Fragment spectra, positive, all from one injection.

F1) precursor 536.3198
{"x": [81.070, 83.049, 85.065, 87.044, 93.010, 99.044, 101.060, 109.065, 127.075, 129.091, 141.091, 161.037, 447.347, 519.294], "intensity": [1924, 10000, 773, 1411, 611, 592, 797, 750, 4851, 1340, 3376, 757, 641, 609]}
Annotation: Fragments with one fitting formula: 141.091 C8H13O2+, 129.091 C7H13O2+, 127.075 C7H11O2+, 109.065 C7H9O+, 101.060 C5H9O2+, 99.044 C5H7O2+, 87.044 C4H7O2+, 85.065 C5H9O+, 83.049 C5H7O+, 81.070 C6H9+. No confident formula. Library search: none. Retention time: 6.7 min.

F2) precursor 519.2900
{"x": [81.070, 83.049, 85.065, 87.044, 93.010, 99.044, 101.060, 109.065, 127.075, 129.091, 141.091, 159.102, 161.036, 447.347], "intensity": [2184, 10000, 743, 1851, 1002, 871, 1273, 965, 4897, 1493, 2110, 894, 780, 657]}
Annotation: Fragments with one fitting formula: 159.102 C8H15O3+, 127.075 C7H11O2+, 109.065 C7H9O+, 101.060 C5H9O2+, 99.044 C5H7O2+, 87.044 C4H7O2+, 85.065 C5H9O+, 83.049 C5H7O+, 81.070 C6H9+. No confident formula. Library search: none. Retention time: 6.9 min.

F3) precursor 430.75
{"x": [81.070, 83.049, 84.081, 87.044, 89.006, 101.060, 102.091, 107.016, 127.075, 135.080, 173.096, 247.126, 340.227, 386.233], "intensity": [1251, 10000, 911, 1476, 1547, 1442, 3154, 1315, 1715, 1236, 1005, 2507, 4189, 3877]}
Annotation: Fragments with one fitting formula: 127.075 C7H11O2+, 102.091 C5H12NO+, 101.060 C5H9O2+, 87.044 C4H7O2+, 84.081 C5H10N+, 83.049 C5H7O+, 81.070 C6H9+. No confident formula. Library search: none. Retention time: 6.7 min.

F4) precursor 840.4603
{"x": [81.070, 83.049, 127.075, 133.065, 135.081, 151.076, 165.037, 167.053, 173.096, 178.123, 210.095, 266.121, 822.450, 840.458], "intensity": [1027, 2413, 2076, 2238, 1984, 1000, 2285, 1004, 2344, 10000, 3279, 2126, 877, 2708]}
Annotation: Fragments with one fitting formula: 135.081 C9H11O+, 127.075 C7H11O2+, 83.049 C5H7O+, 81.070 C6H9+. No confident formula. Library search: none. Retention time: 6.8 min.

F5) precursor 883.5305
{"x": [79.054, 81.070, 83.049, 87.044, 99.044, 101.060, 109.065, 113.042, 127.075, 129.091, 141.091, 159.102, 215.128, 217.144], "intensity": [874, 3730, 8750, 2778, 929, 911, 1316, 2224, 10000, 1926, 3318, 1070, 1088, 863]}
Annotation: Fragments with one fitting formula: 159.102 C8H15O3+, 141.091 C8H13O2+, 129.091 C7H13O2+, 127.075 C7H11O2+, 109.065 C7H9O+, 101.060 C5H9O2+, 99.044 C5H7O2+, 87.044 C4H7O2+, 83.049 C5H7O+, 81.070 C6H9+, 79.054 C6H7+. No confident formula. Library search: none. Retention time: 6.7 min.

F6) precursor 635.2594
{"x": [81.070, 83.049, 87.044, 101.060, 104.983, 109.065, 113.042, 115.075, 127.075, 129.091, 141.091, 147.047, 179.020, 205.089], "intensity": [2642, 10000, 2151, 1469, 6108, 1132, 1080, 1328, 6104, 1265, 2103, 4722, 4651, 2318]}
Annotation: Fragments with one fitting formula: 141.091 C8H13O2+, 127.075 C7H11O2+, 115.075 C6H11O2+, 109.065 C7H9O+, 101.060 C5H9O2+, 87.044 C4H7O2+, 83.049 C5H7O+, 81.070 C6H9+. No confident formula. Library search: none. Retention time: 7.0 min.

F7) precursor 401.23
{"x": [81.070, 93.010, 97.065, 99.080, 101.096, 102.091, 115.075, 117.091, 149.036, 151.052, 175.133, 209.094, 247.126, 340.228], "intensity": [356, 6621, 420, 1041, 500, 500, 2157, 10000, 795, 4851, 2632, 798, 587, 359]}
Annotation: Fragments with one fitting formula: 117.091 C6H13O2+, 115.075 C6H11O2+, 101.096 C6H13O+, 99.080 C6H11O+. No confident formula. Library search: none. Retention time: 7.2 min.

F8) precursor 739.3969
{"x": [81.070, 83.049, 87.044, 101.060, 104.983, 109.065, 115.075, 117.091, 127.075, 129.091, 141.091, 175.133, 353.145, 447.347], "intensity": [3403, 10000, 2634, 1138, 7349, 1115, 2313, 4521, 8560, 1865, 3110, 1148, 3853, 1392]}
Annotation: Fragments with one fitting formula: 127.075 C7H11O2+, 115.075 C6H11O2+, 109.065 C7H9O+, 87.044 C4H7O2+, 83.049 C5H7O+, 81.070 C6H9+. No confident formula. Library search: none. Retention time: 7.2 min.

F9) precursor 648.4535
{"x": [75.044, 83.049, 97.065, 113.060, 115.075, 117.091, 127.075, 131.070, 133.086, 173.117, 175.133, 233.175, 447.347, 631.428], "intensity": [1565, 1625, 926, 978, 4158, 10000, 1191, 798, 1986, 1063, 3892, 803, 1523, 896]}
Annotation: Fragments with one fitting formula: 173.117 C9H17O3+, 133.086 C6H13O3+, 131.070 C6H11O3+, 127.075 C7H11O2+, 117.091 C6H13O2+, 115.075 C6H11O2+, 113.060 C6H9O2+, 97.065 C6H9O+, 83.049 C5H7O+, 75.044 C3H7O2+. Commonly read as 133.086 (polyethylene glycol unit), though other structures fit. No confident formula. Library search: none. Retention time: 6.9 min.

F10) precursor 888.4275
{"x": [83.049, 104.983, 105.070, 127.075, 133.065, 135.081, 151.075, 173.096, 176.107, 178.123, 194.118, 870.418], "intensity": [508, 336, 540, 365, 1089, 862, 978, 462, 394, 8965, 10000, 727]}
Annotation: Fragments with one fitting formula: 135.081 C9H11O+, 105.070 C8H9+, 83.049 C5H7O+. No confident formula. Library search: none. Retention time: 6.9 min.

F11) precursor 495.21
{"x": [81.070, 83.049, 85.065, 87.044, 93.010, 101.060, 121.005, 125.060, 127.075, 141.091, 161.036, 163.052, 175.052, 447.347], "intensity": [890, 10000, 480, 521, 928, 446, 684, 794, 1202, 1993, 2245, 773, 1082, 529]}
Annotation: Fragments with one fitting formula: 127.075 C7H11O2+, 125.060 C7H9O2+, 87.044 C4H7O2+, 83.049 C5H7O+, 81.070 C6H9+. No confident formula. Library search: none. Retention time: 6.7 min.

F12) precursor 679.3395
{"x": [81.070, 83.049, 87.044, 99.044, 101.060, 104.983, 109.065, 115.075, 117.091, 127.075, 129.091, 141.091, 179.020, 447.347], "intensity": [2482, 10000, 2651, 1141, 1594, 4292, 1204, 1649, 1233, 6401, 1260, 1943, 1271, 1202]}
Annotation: Fragments with one fitting formula: 141.091 C8H13O2+, 127.075 C7H11O2+, 117.091 C6H13O2+, 115.075 C6H11O2+, 109.065 C7H9O+, 101.060 C5H9O2+, 99.044 C5H7O2+, 87.044 C4H7O2+, 83.049 C5H7O+, 81.070 C6H9+. No confident formula. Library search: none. Retention time: 7.1 min.

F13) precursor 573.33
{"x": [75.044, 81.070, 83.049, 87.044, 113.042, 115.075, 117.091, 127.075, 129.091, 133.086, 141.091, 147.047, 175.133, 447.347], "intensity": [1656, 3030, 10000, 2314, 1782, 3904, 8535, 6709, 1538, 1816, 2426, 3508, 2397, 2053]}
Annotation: Fragments with one fitting formula: 127.075 C7H11O2+, 117.091 C6H13O2+, 115.075 C6H11O2+, 87.044 C4H7O2+, 83.049 C5H7O+, 81.070 C6H9+, 75.044 C3H7O2+. No confident formula. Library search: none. Retention time: 6.4 min.

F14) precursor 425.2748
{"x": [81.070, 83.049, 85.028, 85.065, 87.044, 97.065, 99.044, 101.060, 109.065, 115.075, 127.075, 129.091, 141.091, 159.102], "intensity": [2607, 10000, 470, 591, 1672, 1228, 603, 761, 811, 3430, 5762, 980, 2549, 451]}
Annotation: Fragments with one fitting formula: 141.091 C8H13O2+, 127.075 C7H11O2+, 115.075 C6H11O2+, 109.065 C7H9O+, 101.060 C5H9O2+, 99.044 C5H7O2+, 97.065 C6H9O+, 87.044 C4H7O2+, 85.065 C5H9O+, 83.049 C5H7O+, 81.070 C6H9+. No confident formula. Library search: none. Retention time: 6.7 min.

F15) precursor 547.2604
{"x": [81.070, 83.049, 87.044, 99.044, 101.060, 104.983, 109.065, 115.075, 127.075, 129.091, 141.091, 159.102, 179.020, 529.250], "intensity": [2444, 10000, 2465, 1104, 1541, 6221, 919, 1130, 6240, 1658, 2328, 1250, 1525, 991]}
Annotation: Fragments with one fitting formula: 159.102 C8H15O3+, 115.075 C6H11O2+, 109.065 C7H9O+, 101.060 C5H9O2+, 99.044 C5H7O2+, 87.044 C4H7O2+, 83.049 C5H7O+, 81.070 C6H9+. No confident formula. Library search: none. Retention time: 6.4 min.

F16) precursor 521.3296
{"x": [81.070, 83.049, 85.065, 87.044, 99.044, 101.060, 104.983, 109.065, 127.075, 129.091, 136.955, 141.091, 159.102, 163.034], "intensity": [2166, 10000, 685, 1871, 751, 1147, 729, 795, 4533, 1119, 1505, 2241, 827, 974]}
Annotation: Fragments with one fitting formula: 159.102 C8H15O3+, 127.075 C7H11O2+, 109.065 C7H9O+, 101.060 C5H9O2+, 99.044 C5H7O2+, 87.044 C4H7O2+, 85.065 C5H9O+, 83.049 C5H7O+, 81.070 C6H9+. No confident formula. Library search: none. Retention time: 6.6 min.

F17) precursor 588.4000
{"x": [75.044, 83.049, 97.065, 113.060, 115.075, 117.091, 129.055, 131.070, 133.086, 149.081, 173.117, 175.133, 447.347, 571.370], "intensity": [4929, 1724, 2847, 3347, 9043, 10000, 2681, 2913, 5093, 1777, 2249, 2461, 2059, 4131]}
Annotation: Fragments with one fitting formula: 133.086 C6H13O3+, 131.070 C6H11O3+, 117.091 C6H13O2+, 115.075 C6H11O2+, 97.065 C6H9O+, 83.049 C5H7O+, 75.044 C3H7O2+. Commonly read as 133.086 (polyethylene glycol unit), though other structures fit. No confident formula. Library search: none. Retention time: 6.6 min.

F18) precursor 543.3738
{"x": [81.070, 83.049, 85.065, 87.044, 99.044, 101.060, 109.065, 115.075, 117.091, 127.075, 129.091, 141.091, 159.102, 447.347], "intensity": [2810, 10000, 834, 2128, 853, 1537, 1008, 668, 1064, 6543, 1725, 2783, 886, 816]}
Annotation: Fragments with one fitting formula: 159.102 C8H15O3+, 129.091 C7H13O2+, 127.075 C7H11O2+, 117.091 C6H13O2+, 115.075 C6H11O2+, 109.065 C7H9O+, 101.060 C5H9O2+, 99.044 C5H7O2+, 87.044 C4H7O2+, 85.065 C5H9O+, 83.049 C5H7O+, 81.070 C6H9+. No confident formula. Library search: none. Retention time: 6.6 min.

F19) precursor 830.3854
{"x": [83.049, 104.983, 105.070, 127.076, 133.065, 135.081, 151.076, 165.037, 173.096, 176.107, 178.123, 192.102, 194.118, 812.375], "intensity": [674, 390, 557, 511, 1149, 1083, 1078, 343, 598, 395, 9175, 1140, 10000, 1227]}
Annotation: Fragments with one fitting formula: 135.081 C9H11O+, 127.076 C7H11O2+, 105.070 C8H9+, 83.049 C5H7O+. No confident formula. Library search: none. Retention time: 6.6 min.

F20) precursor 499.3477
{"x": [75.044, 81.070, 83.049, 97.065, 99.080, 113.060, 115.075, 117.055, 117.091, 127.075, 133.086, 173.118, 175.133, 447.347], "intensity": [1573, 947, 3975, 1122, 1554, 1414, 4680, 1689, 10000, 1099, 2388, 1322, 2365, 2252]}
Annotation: Fragments with one fitting formula: 173.118 C9H17O3+, 133.086 C6H13O3+, 127.075 C7H11O2+, 117.091 C6H13O2+, 117.055 C5H9O3+, 115.075 C6H11O2+, 113.060 C6H9O2+, 99.080 C6H11O+, 97.065 C6H9O+, 83.049 C5H7O+, 81.070 C6H9+, 75.044 C3H7O2+. Commonly read as 133.086 (polyethylene glycol unit), though other structures fit. No confident formula. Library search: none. Retention time: 6.8 min.

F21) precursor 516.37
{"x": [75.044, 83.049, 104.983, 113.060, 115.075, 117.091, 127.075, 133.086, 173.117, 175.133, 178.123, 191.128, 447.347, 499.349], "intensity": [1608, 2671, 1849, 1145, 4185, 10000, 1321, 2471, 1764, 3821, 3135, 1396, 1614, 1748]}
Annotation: Fragments with one fitting formula: 173.117 C9H17O3+, 133.086 C6H13O3+, 127.075 C7H11O2+, 117.091 C6H13O2+, 115.075 C6H11O2+, 113.060 C6H9O2+, 83.049 C5H7O+, 75.044 C3H7O2+. Commonly read as 133.086 (polyethylene glycol unit), though other structures fit. No confident formula. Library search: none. Retention time: 6.6 min.

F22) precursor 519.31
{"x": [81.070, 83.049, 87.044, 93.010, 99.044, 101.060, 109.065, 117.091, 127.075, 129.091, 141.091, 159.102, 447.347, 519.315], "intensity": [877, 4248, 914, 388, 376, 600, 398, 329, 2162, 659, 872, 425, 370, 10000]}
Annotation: Fragments with one fitting formula: 159.102 C8H15O3+, 141.091 C8H13O2+, 129.091 C7H13O2+, 127.075 C7H11O2+, 117.091 C6H13O2+, 109.065 C7H9O+, 101.060 C5H9O2+, 99.044 C5H7O2+, 87.044 C4H7O2+, 83.049 C5H7O+, 81.070 C6H9+. No confident formula. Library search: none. Retention time: 6.9 min.

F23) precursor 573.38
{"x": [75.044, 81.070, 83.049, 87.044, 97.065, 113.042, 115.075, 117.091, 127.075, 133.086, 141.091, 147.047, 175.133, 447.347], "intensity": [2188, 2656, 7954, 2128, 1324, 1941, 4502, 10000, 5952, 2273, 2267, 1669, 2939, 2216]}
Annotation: Fragments with one fitting formula: 127.075 C7H11O2+, 115.075 C6H11O2+, 97.065 C6H9O+, 87.044 C4H7O2+, 83.049 C5H7O+, 81.070 C6H9+, 75.044 C3H7O2+. No confident formula. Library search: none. Retention time: 6.4 min.

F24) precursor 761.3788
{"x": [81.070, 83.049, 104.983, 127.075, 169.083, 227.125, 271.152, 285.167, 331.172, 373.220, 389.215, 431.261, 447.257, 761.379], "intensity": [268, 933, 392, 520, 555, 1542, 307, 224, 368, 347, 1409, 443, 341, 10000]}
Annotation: Fragments with one fitting formula: 83.049 C5H7O+, 81.070 C6H9+. No confident formula. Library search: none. Retention time: 7.2 min.

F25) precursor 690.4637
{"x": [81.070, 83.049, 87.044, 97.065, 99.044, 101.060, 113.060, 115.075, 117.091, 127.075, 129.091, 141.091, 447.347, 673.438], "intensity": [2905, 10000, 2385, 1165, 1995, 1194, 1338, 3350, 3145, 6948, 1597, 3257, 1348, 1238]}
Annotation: Fragments with one fitting formula: 127.075 C7H11O2+, 115.075 C6H11O2+, 113.060 C6H9O2+, 101.060 C5H9O2+, 97.065 C6H9O+, 87.044 C4H7O2+, 83.049 C5H7O+, 81.070 C6H9+. No confident formula. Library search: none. Retention time: 7.1 min.

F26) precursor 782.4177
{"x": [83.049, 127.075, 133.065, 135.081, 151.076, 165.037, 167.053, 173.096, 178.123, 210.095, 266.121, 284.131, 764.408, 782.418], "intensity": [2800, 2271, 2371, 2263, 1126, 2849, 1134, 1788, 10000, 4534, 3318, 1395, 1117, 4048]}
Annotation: Fragments with one fitting formula: 135.081 C9H11O+, 127.075 C7H11O2+, 83.049 C5H7O+. No confident formula. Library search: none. Retention time: 6.3 min.

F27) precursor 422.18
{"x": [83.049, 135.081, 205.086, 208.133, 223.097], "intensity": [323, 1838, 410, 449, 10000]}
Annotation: Fragments with one fitting formula: 135.081 C9H11O+. No confident formula. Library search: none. Retention time: 6.9 min.

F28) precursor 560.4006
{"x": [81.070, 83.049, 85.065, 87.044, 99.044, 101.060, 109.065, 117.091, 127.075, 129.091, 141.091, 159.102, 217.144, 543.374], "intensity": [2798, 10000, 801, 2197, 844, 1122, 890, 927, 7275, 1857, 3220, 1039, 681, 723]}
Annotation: Fragments with one fitting formula: 87.044 C4H7O2+, 85.065 C5H9O+, 83.049 C5H7O+, 81.070 C6H9+. No confident formula. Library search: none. Retention time: 6.7 min.

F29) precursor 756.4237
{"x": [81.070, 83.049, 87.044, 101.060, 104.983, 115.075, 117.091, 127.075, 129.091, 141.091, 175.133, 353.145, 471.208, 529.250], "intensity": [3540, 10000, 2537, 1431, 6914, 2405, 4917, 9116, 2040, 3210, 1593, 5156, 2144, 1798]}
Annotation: Fragments with one fitting formula: 129.091 C7H13O2+, 127.075 C7H11O2+, 115.075 C6H11O2+, 87.044 C4H7O2+, 83.049 C5H7O+, 81.070 C6H9+. No confident formula. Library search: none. Retention time: 7.2 min.

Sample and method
Source given for the study: environmental samples
Acquired on: Q Exactive
Preparation in this study: Dissolved organic matter extracted by solid phase extraction (PPL); untargeted LC-MS/MS on a Q Exactive.
Study design: Coral reef dissolved organic matter was extracted from incubation experiments in Hawaii and analysed by untargeted LC-MS/MS. The design likely compares incubations with different benthic organisms and water sources.
Material: coral reef dissolved organic matter (PPL extract)
Setting: coral reef incubation experiment
Extract: solid phase extraction PPL
Dataset: Coral reef DOM - REACTOME Hawaii 2017
Repository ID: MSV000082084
